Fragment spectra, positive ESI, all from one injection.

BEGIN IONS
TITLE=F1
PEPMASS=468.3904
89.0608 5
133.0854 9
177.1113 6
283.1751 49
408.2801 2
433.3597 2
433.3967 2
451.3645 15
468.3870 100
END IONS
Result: Tentatively Hexaethylene glycol monododecyl ether, CCCCCCCCCCCCOCCOCCOCCOCCOCCOCCO or a related isomer (C24H50O7, [M+NH4]+). Elutes at 3.6 min.
Chance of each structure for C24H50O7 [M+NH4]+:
Hexaethylene glycol monododecyl ether, CCCCCCCCCCCCOCCOCCOCCOCCOCCOCCO 0.27
CCCCCCCCCCC(C)OCCOCCOCCOCCOCCOCCO (in silico) 0.04
CCCCCCCC(CCCC)OCCOCCOCCOCCOCCOCCO 0.03
other 0.66
Assigned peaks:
468.3870: C24H54NO7+ precursor
451.3645: C24H51O7+
283.1751: C12H27O7+

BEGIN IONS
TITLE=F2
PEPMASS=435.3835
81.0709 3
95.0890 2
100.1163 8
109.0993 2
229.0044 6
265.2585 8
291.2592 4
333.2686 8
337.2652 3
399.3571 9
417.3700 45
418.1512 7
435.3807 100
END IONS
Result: Ion formula probably C28H51O3+. Elutes at 3.9 min.

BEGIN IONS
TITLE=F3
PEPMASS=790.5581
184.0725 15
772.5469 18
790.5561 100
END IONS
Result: Ion formula probably C42H81NO10P+. Elutes at 3.6 min.
Assigned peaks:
790.5561: C42H81NO10P+ precursor
772.5469: C42H79NO9P+
184.0725: C5H15NO4P+

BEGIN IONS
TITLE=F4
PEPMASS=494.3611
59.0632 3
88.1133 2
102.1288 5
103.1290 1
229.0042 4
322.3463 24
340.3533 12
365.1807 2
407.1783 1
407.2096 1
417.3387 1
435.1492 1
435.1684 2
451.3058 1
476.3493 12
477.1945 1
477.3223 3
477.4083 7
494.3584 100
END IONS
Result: Losses from the precursor: H2O to 476.3493. Fragments with one fitting formula: 102.1288 C6H16N+. Elutes at 3.9 min.

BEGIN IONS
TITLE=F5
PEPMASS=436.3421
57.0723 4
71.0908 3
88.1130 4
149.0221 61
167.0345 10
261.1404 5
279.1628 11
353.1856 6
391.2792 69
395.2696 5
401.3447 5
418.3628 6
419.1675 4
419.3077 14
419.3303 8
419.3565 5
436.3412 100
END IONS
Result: Ion formula probably C26H46NO4+. This spectrum alone may not be enough to confirm it. Elutes at 3.7 min.

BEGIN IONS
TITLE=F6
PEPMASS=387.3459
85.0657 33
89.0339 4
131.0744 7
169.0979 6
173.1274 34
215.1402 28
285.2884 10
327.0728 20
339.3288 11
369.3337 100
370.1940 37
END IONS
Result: Ion formula probably C23H47O4+. Elutes at 4.0 min.
Assigned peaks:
369.3337: C23H45O3+
85.0657: C5H9O+

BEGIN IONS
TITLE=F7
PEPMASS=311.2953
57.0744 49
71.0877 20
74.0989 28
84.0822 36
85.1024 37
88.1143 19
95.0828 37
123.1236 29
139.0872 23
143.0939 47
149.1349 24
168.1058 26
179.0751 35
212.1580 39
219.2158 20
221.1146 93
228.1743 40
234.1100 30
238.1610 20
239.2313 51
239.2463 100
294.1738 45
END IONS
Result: Fragments with one fitting formula: 85.1024 C6H13+. Elutes at 3.9 min.

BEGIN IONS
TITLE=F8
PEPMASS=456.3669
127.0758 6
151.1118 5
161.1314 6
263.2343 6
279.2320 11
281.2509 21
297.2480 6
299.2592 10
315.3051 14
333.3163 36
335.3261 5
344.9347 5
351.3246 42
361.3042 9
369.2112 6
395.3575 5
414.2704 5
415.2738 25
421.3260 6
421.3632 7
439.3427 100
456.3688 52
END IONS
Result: C26H50NO5+; most likely C26H46O5 as [M+NH4]+. No structure assigned. Elutes at 4.0 min.
Chance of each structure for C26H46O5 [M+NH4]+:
CCCCCCCCCCCCCCCCCC=C1CC(CO)(COC(C)=O)OC1=O 0.23
other 0.77
Assigned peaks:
456.3688: C26H50NO5+ precursor
439.3427: C26H47O5+
351.3246: C23H43O2+
333.3163: C23H41O+
315.3051: C23H39+
299.2592: C18H35O3+
279.2320: C18H31O2+
161.1314: C12H17+
151.1118: C10H15O+
127.0758: C7H11O2+

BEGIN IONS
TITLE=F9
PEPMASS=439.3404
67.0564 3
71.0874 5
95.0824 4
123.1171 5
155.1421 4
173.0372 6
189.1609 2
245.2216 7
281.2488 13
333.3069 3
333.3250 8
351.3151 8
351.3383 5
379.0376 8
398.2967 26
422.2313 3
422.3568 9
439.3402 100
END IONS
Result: Ion formula probably C26H47O5+. This scan alone may not settle the call. Elutes at 4.0 min.

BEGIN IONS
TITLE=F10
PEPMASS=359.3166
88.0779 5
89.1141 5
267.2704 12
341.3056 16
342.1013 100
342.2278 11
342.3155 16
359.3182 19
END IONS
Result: Composition C21H43O4+; not identified further. Elutes at 3.7 min.

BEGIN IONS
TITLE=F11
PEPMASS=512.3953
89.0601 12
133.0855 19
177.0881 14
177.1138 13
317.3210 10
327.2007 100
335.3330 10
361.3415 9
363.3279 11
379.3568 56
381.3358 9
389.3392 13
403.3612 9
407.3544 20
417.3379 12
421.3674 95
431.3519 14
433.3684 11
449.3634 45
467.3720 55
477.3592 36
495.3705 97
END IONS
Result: Ion formula probably C29H54NO6+. Elutes at 3.8 min.
Assigned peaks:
495.3705: C29H51O6+
477.3592: C29H49O5+
467.3720: C28H51O5+
449.3634: C28H49O4+
433.3684: C28H49O3+
431.3519: C28H47O3+
421.3674: C27H49O3+
417.3379: C27H45O3+
407.3544: C26H47O3+
389.3392: C26H45O2+
381.3358: C24H45O3+
379.3568: C25H47O2+
363.3279: C24H43O2+
335.3330: C23H43O+
317.3210: C23H41+

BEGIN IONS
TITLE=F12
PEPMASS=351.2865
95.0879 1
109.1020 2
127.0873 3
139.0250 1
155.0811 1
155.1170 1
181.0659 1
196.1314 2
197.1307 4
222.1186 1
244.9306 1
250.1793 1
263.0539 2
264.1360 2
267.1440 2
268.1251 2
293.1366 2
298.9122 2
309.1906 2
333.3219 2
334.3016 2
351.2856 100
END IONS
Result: Ion formula probably C20H40NaO3+. Another ion of the same compound would help confirm this. Elutes at 3.9 min.

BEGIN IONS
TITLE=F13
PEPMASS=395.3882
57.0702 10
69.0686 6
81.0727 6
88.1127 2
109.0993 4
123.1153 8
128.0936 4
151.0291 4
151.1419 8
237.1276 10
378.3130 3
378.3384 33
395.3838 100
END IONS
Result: Fragments with one fitting formula: 88.1127 C5H14N+, 69.0686 C5H9+, 57.0702 C4H9+. Elutes at 3.7 min.

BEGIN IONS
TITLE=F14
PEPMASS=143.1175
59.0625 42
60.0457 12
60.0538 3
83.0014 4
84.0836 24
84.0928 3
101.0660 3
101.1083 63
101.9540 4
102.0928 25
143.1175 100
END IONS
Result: Ion formula probably C7H15N2O+. This spectrum alone may not be enough to confirm it. Elutes at 3.8 min.

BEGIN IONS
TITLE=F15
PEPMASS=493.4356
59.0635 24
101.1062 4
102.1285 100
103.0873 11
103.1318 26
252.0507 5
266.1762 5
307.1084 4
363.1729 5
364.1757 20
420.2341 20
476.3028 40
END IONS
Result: Ion formula probably C30H57N2O3+. Another ion of the same compound would help confirm this. Elutes at 3.9 min.

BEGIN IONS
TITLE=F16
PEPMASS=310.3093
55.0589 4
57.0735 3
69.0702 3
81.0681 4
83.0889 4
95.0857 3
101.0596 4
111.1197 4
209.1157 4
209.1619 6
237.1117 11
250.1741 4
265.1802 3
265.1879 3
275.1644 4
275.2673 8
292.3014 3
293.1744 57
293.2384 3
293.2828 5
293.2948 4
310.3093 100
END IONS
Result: Ion formula probably C20H40NO+. This scan alone may not settle the call. Elutes at 3.6 min.

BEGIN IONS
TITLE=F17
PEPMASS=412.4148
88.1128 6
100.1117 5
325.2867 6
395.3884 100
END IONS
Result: C26H54NO2+; most likely C26H50O2 as [M+NH4]+. No structure assigned. Elutes at 3.7 min.
Assigned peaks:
395.3884: C26H51O2+

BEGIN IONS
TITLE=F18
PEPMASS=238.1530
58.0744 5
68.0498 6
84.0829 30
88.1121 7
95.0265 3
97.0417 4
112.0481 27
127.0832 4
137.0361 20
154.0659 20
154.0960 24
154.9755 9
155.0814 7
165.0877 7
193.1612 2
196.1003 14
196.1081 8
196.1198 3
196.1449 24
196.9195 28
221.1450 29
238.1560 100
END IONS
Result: Fragments with one fitting formula: 88.1121 C5H14N+, 68.0498 C4H6N+. Elutes at 3.8 min.

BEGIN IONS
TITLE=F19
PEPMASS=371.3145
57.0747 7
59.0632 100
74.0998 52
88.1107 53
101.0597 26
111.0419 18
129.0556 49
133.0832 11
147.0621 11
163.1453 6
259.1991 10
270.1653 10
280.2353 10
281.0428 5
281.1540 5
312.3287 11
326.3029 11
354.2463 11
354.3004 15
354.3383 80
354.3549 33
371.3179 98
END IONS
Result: Ion formula probably C22H43O4+. This spectrum alone may not be enough to confirm it. Elutes at 3.6 min.

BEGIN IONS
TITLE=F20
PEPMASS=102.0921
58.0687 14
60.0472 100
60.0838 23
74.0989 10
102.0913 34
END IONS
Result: Ion formula probably C5H12NO+. Elutes at 3.7 min.

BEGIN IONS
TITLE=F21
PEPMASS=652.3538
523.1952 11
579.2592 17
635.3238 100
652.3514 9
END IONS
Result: Ion formula probably C34H56NO7P2+. Elutes at 3.7 min.
Assigned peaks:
652.3514: C34H56NO7P2+ precursor
635.3238: C34H53O7P2+
579.2592: C30H45O7P2+

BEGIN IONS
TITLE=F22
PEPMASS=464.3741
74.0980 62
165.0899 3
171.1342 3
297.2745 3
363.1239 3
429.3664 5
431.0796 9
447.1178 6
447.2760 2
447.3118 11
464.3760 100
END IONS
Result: Ion formula probably C28H50NO4+. This scan alone may not settle the call. Elutes at 3.9 min.

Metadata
Source: Homo sapiens
Method: positive mode
Clinical group: Sudden Infant Death Syndrome
Material: postmortem serum
Project: Metabolomics Workbench ST000673 - GNPS - Lipidomics in (SIDS) Sudden Infant Death Syndrome
